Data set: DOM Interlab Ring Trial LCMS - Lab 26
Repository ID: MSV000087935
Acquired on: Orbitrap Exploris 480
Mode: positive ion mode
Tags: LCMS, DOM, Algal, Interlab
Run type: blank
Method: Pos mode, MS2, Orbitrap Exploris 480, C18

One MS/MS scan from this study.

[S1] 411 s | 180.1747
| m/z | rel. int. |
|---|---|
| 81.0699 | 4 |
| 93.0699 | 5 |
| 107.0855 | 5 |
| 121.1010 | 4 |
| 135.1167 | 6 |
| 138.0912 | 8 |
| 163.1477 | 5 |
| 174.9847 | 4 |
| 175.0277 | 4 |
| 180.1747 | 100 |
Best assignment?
The ion is C12H22N+.
